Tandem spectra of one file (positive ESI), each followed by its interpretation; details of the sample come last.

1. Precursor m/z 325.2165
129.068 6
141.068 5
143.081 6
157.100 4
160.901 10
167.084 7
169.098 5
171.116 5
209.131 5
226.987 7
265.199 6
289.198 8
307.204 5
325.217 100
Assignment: Composition C22H29O2+; not identified further. Eluted at 0.5 min.

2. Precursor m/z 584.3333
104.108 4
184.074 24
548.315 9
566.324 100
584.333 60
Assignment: Tentatively the lipid LPC 22:6;O (C30H50NO8P, [M+H]+). Eluted at 0.6 min.
Annotated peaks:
  104.108 = C5H14NO+
  184.074 = C5H15NO4P+
  548.315 = C30H47NO6P+ (loss of 2 H2O)
  566.324 = C30H49NO7P+ (loss of H2O)
  584.333 = C30H51NO8P+ precursor

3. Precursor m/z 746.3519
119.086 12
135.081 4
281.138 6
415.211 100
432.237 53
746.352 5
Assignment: Formula candidates: C42H52NO11+ 0.47. Fragments with one fitting formula: 119.086 C9H11+. Eluted at 0.7 min.

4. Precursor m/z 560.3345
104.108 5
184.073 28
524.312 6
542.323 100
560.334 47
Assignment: Likely the lipid LPC 20:4;O (C28H50NO8P, [M+H]+). This scan alone may not settle the call. Eluted at 0.7 min.
Annotated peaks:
  104.108 = C5H14NO+
  184.073 = C5H15NO4P+
  524.312 = C28H47NO6P+ (loss of 2 H2O)
  542.323 = C28H49NO7P+ (loss of H2O)
  560.334 = C28H51NO8P+ precursor

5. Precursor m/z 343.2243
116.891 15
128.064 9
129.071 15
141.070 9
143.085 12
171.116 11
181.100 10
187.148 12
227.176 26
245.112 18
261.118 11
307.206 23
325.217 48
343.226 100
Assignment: Ion formula probably C20H32NaO3+. Eluted at 0.5 min.

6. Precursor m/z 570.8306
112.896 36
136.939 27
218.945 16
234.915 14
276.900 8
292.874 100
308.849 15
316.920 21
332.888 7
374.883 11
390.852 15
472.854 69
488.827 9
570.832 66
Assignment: Likely inorganic or metal-containing ion. Eluted at 0.4 min.

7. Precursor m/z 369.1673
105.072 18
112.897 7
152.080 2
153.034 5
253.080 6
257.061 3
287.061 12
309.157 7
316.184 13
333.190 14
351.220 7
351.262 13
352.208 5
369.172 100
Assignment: Ion formula probably C22H25O5+. This scan alone may not settle the call. Eluted at 0.5 min.

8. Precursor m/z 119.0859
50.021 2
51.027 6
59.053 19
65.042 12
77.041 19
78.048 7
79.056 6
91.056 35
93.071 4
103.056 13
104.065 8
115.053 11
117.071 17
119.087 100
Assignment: Composition C9H11+; not identified further. May be an in-source fragment. Eluted at 0.6 min.

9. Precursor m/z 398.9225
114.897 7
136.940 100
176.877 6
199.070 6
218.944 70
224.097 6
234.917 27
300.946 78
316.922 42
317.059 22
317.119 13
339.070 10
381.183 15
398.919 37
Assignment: Likely inorganic or metal-containing ion. Eluted at 0.5 min.

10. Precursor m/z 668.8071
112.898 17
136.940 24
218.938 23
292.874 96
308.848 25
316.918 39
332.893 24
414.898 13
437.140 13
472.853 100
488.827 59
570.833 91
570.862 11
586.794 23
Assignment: Likely inorganic or metal-containing ion. Eluted at 0.4 min.

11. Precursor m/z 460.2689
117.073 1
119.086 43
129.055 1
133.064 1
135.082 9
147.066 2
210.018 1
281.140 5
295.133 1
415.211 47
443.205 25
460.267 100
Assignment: Neutral losses: C2H7N to 415.211. Fragments with one fitting formula: 119.086 C9H11+. Eluted at 0.6 min.

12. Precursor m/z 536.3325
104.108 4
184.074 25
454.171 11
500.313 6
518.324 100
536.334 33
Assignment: Tentatively the lipid LPC 18:2;O (C26H50NO8P, [M+H]+). Eluted at 0.6 min.
Annotated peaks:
  104.108 = C5H14NO+
  184.074 = C5H15NO4P+
  500.313 = C26H47NO6P+ (loss of 2 H2O)
  518.324 = C26H49NO7P+ (loss of H2O)
  536.334 = C26H51NO8P+ precursor

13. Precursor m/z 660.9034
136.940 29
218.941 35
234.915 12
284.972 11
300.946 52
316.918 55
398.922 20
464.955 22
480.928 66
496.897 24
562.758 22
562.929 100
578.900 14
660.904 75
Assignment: Likely inorganic or metal-containing ion. Eluted at 0.4 min.

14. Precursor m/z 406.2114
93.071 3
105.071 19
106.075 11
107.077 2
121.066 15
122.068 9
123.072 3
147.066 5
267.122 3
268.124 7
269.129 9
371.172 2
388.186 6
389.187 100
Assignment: Neutral losses: NH3 to 389.187. Fragments with one fitting formula: 121.066 C8H9O+, 105.071 C8H9+. Eluted at 0.5 min.

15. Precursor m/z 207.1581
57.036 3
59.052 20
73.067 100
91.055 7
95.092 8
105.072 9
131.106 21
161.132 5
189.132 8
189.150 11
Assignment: Composition C10H23O4+; not identified further. This scan alone may not settle the call. Much of the strong signal is not assigned to this ion. Eluted at 0.5 min.

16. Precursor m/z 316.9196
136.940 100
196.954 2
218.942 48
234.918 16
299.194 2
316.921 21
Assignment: Likely salt cluster ion: C4H9O8PNaK2+. Eluted at 0.5 min.

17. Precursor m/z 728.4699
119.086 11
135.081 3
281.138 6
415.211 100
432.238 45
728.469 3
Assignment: Formula candidates: C42H66NO9+ 0.10. Fragments with one fitting formula: 119.086 C9H11+. Eluted at 0.7 min.

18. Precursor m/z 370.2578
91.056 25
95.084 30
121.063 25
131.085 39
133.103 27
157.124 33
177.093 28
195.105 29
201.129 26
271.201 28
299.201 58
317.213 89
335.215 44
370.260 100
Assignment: Composition C20H36NO5+; not identified further. This scan alone may not settle the call. Eluted at 0.5 min.

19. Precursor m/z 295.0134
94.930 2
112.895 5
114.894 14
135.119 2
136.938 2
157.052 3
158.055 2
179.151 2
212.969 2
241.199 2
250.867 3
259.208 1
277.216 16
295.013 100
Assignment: Likely inorganic or metal-containing ion. This scan alone may not settle the call. Eluted at 0.5 min.

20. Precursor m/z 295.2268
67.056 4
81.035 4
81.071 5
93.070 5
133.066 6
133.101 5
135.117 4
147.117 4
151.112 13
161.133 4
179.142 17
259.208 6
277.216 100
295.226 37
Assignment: Tentatively the lipid FA 18:3;O (C18H30O3, [M+H]+). Eluted at 0.8 min.
Annotated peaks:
  93.070 = C7H9+
  133.066 = C9H9O+
  133.101 = C10H13+
  135.117 = C10H15+
  151.112 = C10H15O+
  161.133 = C12H17+
  277.216 = C18H29O2+ (loss of H2O)
  295.226 = C18H31O3+ precursor

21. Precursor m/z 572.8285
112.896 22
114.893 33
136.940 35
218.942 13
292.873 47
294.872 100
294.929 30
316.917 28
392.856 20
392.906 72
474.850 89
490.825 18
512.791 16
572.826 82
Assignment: Likely inorganic or metal-containing ion. Eluted at 0.4 min.

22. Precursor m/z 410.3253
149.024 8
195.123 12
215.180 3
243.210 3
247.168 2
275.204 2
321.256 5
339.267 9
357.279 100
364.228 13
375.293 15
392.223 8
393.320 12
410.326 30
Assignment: Likely Deoxycholic acid, CC(CCC(=O)O)C1CCC2C3CCC4CC(O)CCC4(C)C3CC(O)C12C or a close isomer (C24H40O4, [M+NH4]+). Likely class: Steroids and steroid derivatives. This scan alone may not settle the call. Eluted at 0.7 min.
Annotated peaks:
  149.024 = C8H5O3+
  357.279 = C24H37O2+ (loss of 2 H2O + NH3)
  410.326 = C24H44NO4+ precursor
Structure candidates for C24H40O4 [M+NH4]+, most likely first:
  Deoxycholic acid, CC(CCC(=O)O)C1CCC2C3CCC4CC(O)CCC4(C)C3CC(O)C12C, p=0.30
  ChenoDeoxyCholic acid, CC(CCC(=O)O)C1CCC2C3C(O)CC4CC(O)CCC4(C)C3CCC12C, p=0.06
  Hyodeoxycholic acid, CC(CCC(=O)O)C1CCC2C3CC(O)C4CC(O)CCC4(C)C3CCC12C, p=0.06
  CC(CCC(=O)O)C1CCC2C3CCC4CC(O)CCC4(C)C3C(O)CC12C, p=0.04
  1beta,3alpha-Dihydroxy-5beta-cholan-24-oic Acid, CC(CCC(=O)O)C1CCC2C3CCC4CC(O)CC(O)C4(C)C3CCC12C, p=0.03
  something else, p=0.51

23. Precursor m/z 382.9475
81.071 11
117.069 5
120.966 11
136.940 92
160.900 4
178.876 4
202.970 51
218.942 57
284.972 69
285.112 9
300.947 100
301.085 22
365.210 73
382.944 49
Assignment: Likely inorganic or metal-containing ion. Eluted at 0.5 min.

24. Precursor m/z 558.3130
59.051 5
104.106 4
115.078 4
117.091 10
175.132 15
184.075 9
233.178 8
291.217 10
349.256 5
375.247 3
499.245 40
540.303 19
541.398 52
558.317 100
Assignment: Ion formula probably C26H50NNaO8P+. Another ion of the same compound would help confirm this. Eluted at 0.6 min.

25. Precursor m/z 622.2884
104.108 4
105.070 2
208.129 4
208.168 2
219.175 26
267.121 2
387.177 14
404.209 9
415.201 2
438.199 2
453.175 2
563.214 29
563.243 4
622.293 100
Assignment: Ion formula probably C30H50KNO8P+. Another ion of the same compound would help confirm this. Eluted at 0.6 min.

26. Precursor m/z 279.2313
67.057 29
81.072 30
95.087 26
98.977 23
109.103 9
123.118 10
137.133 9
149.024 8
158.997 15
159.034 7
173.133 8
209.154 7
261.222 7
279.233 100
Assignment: Composition C18H31O2+; not identified further. Much of the strong signal is not assigned to this ion. Eluted at 0.7 min.

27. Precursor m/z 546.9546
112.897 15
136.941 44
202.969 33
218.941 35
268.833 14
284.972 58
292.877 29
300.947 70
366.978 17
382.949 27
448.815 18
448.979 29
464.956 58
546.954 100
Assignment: Likely inorganic or metal-containing ion. Eluted at 0.4 min.

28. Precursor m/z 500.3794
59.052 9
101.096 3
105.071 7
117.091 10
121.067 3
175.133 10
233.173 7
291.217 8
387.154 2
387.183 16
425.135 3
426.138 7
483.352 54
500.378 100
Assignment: [M+NH4]+ of C24H50O9; a weak lead is PPG (8), CC(O)COC(C)COC(C)COC(C)COC(C)COC(C)COC(C)COC(C)CO or something close to it. This scan alone may not settle the call. Eluted at 0.6 min.
Annotated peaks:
  101.096 = C6H13O+
  117.091 = C6H13O2+
  175.133 = C9H19O3+
  483.352 = C24H51O9+ (loss of NH3)
  500.378 = C24H54NO9+ precursor
Structure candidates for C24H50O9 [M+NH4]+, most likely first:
  PPG (8), CC(O)COC(C)COC(C)COC(C)COC(C)COC(C)COC(C)COC(C)CO, p=0.16
  CC(O)COC(C)COC(C)COC(C)COCC(C)OCC(C)OCC(C)OCC(C)O, p=0.06
  OCCCOCCCOCCCOCCCOCCCOCCCOCCCOCCCO, p=0.05
  something else, p=0.73

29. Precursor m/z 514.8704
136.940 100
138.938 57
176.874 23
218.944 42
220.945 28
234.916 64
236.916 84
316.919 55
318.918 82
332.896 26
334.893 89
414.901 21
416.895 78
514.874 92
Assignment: Likely inorganic or metal-containing ion. Eluted at 0.4 min.

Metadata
Species: Rattus norvegicus
Time: 52 weeks of diet
Method: reversed phase LC-QTOF
Treatment: ad libitum feeding
Feeding state: Fast
Genotype: high capacity runner
Material: plasma
Study: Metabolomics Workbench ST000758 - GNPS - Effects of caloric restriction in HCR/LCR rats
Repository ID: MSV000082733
